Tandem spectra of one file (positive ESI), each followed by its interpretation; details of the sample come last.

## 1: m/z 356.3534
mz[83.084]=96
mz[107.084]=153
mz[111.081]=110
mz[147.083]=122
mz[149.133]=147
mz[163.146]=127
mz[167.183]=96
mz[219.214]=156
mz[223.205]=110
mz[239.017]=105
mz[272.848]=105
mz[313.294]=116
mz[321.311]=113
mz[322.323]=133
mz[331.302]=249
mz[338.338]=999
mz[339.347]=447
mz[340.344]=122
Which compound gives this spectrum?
Ion formula C22H46NO2+; adduct and structure open. A better scan would help confirm this. RT = 7.1 min

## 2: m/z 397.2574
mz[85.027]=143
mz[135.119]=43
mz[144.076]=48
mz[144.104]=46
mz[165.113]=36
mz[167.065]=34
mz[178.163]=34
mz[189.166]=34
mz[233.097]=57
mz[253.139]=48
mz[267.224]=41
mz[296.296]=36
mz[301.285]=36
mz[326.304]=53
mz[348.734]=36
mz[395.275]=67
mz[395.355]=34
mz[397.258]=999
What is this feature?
Best ion formula, uncertain: C20H38NaO6+. This ion alone may not settle the call. RT = 7.2 min

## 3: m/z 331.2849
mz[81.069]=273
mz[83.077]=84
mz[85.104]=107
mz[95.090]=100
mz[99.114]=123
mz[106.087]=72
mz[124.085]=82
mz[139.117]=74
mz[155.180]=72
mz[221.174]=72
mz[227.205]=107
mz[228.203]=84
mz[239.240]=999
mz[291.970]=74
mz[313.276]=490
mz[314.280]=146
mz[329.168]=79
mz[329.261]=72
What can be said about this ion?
Ion formula C19H39O4+; adduct and structure open. Much of the strong signal is not assigned to this ion. RT = 7.2 min

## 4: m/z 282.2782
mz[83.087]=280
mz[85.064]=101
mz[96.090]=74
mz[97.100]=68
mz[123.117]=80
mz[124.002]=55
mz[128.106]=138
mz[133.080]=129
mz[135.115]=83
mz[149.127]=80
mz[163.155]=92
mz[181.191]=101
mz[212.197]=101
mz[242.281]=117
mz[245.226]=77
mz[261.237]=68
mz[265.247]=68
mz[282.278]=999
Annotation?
Ion C18H36NO+, likely [M+H]+ of C18H35NO; structure open. RT = 7.2 min

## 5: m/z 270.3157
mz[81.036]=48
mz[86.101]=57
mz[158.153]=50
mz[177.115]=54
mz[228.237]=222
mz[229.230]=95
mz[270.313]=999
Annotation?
Best ion formula, uncertain: C18H40N+. RT = 7.3 min

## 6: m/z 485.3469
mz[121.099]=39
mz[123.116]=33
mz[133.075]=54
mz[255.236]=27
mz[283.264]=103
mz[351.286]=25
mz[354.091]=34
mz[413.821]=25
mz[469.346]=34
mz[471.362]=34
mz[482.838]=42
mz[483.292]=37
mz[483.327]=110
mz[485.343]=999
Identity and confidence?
Best ion formula, uncertain: C27H49O7+. A better scan would help confirm this. RT = 7.3 min

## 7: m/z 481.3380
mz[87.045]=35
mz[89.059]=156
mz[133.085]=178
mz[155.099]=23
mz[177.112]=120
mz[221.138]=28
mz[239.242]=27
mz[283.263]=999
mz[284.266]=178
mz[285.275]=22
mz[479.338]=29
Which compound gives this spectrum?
Ranked ion formulas (unconfirmed): C24H49O9+, score 0.49. By mass alone: 89.059 C4H9O2+. Commonly read as 89.059 (polyethylene glycol unit), though other structures fit. RT = 7.3 min

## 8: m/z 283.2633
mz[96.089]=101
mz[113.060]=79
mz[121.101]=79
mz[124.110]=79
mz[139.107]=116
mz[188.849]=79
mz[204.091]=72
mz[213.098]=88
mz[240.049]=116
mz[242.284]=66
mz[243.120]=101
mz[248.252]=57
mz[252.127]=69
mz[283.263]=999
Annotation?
Ion formula C18H35O2+; adduct and structure open. A better scan would help confirm this. RT = 7.3 min

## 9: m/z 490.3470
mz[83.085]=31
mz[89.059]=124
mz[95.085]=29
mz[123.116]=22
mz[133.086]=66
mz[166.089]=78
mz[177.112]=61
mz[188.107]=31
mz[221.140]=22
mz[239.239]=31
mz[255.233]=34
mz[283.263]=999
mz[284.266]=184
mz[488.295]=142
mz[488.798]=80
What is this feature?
By mass alone: 133.086 C6H13O3+, 89.059 C4H9O2+. RT = 7.3 min

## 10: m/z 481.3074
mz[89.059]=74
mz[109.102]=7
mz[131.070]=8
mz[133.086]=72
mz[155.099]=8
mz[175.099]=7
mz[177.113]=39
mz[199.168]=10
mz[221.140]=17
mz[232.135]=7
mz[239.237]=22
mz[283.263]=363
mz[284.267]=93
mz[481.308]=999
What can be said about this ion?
By mass alone: 133.086 C6H13O3+, 89.059 C4H9O2+. Commonly read as 133.086 (polyethylene glycol unit), 89.059 (polyethylene glycol unit), though other structures fit. RT = 7.4 min

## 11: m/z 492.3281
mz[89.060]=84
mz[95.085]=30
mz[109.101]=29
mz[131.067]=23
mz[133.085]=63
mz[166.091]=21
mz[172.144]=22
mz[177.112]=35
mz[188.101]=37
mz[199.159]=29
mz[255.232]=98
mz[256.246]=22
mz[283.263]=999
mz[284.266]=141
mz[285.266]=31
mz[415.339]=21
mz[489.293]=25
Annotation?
Best ion formula, uncertain: C28H46NO6+. A better scan would help confirm this. Estimated probability 0.71. RT = 7.4 min.
Peak formulas, by exact mass: 255.232 C16H31O2+ | 283.263 C18H35O2+

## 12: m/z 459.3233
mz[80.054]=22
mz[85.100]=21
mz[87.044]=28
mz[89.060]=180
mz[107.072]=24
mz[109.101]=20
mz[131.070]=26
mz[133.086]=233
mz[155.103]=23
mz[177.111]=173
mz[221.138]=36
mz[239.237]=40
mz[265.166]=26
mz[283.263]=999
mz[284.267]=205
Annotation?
Best ion formula, uncertain: C27H43N2O4+. A better scan would help confirm this. Estimated probability 0.68. RT = 7.4 min.
Peak formulas, by exact mass: 239.237 C16H31O+ | 283.263 C18H35O2+

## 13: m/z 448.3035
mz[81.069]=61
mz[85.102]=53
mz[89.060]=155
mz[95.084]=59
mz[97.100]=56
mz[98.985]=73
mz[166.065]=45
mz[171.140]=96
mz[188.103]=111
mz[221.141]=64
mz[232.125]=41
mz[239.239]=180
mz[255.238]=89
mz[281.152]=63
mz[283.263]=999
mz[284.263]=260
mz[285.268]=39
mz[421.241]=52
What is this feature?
Best ion formula, uncertain: C26H42NO5+. A better scan would help confirm this. Estimated probability 0.85. RT = 7.4 min.
Peak formulas, by exact mass: 81.069 C6H9+ | 85.102 C6H13+ | 95.084 C7H11+ | 166.065 C12H8N+ | 283.263 C18H35O2+

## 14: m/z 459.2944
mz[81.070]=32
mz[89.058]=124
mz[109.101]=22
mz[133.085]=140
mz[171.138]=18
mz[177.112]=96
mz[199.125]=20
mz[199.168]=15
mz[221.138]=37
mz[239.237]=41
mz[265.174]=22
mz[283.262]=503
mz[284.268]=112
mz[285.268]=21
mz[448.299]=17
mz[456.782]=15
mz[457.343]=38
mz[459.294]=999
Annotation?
Best ion formula, uncertain: C24H43O8+. A better scan would help confirm this. Estimated probability 0.80. RT = 7.4 min.
Peak formulas, by exact mass: 81.070 C6H9+ | 89.058 C4H9O2+ | 109.101 C8H13+ | 133.085 C6H13O3+ | 177.112 C8H17O4+ | 221.138 C10H21O5+ | 239.237 C16H31O+ | 283.262 C18H35O2+ | 459.294 precursor

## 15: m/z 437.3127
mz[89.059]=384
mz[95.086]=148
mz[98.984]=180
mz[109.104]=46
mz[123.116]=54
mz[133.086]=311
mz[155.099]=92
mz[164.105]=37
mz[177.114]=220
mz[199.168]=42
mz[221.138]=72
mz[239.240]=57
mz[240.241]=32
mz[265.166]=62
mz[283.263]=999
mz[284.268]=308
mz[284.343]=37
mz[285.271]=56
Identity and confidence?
By mass alone: 133.086 C6H13O3+, 123.116 C9H15+, 95.086 C7H11+, 89.059 C4H9O2+. Commonly read as 133.086 (polyethylene glycol unit), 89.059 (polyethylene glycol unit), though other structures fit. RT = 7.4 min

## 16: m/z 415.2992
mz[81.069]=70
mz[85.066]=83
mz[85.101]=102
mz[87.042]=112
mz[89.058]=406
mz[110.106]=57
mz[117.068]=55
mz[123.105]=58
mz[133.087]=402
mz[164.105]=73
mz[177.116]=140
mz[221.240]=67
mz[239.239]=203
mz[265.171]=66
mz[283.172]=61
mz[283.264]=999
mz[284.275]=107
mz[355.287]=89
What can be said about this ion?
By mass alone: 89.058 C4H9O2+, 85.101 C6H13+. Commonly read as 89.058 (polyethylene glycol unit), though other structures fit. RT = 7.4 min

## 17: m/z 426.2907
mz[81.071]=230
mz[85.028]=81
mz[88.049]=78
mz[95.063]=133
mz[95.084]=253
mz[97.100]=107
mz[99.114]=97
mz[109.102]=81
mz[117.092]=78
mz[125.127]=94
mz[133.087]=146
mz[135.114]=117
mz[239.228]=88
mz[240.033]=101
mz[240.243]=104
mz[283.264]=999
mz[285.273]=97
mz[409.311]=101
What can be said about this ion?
By mass alone: 97.100 C7H13+, 85.028 C4H5O2+. RT = 7.4 min

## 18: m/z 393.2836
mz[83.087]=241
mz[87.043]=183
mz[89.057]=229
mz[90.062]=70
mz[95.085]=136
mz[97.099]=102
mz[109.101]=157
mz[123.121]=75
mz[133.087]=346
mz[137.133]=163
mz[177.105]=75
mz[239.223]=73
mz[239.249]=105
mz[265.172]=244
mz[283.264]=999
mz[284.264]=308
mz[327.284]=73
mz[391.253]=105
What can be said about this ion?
By mass alone: 137.133 C10H17+, 109.101 C8H13+, 95.085 C7H11+, 87.043 C4H7O2+. RT = 7.4 min

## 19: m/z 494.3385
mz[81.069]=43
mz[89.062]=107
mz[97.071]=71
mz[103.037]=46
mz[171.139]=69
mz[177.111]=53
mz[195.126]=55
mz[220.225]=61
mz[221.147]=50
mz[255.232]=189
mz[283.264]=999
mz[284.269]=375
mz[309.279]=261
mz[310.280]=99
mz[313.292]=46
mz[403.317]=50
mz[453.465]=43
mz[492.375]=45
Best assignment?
Ranked ion formulas (unconfirmed): C28H49NO4P+, score 0.43. RT = 7.5 min

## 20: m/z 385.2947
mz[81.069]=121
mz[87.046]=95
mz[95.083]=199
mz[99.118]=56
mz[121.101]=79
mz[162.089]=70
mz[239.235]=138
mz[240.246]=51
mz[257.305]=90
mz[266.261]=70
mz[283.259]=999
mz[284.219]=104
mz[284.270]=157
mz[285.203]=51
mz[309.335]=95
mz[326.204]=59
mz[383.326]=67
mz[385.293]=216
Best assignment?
Best ion formula, uncertain: C22H41O5+. This ion alone may not settle the call. Much of the strong signal is not assigned to this ion. RT = 7.5 min

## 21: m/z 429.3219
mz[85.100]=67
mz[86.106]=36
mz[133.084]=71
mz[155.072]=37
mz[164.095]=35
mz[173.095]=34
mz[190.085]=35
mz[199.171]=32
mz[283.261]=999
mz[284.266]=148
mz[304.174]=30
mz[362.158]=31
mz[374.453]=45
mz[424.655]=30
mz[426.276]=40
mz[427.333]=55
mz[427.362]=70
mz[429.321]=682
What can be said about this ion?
Best ion formula, uncertain: C24H45O6+. Estimated probability 0.60. RT = 7.5 min.
Peak formulas, by exact mass: 283.261 C18H35O2+ | 429.321 precursor

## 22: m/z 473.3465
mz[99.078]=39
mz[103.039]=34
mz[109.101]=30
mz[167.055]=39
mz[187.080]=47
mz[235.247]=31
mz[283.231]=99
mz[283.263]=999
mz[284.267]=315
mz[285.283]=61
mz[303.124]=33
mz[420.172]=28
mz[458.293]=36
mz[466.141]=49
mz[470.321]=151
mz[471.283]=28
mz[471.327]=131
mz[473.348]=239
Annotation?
Best ion formula, uncertain: C26H49O7+. A better scan would help confirm this. Estimated probability 0.77. RT = 7.5 min.
Peak formulas, by exact mass: 283.263 C18H35O2+ | 473.348 precursor
Chance of each structure for C26H48O7 [M+H]+: 6-[2-(2-hexadecanoyloxyethoxy)ethoxy]-6-oxohexanoic acid, CCCCCCCCCCCCCCCC(=O)OCCOCCOC(=O)CCCCC(=O)O (in silico), p=6% | bkos#36, CC1OC(OCCCCCCCCCCCCCCCCCC(=O)CC(=O)O)C(O)CC1O, p=4% | other, p=90%

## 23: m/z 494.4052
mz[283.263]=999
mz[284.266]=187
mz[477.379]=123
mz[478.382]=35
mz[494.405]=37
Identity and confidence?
Ion formula C26H56NO7+; adduct and structure open. Much of the strong signal is not assigned to this ion. RT = 7.6 min

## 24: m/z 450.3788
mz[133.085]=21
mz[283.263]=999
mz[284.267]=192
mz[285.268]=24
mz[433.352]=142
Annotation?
Ion formula C24H52NO6+; adduct and structure open. Much of the strong signal is not assigned to this ion. RT = 7.6 min

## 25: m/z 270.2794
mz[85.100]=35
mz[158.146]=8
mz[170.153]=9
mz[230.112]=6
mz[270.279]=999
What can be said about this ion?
Best ion formula, uncertain: C17H36NO+. A better scan would help confirm this. RT = 7.6 min

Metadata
Sample origin: Homo sapiens
Instrument: maXis
Study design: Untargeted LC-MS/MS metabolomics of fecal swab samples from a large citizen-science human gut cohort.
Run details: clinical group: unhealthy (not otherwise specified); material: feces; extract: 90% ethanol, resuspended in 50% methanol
Dataset: AmericanGut3K dataset
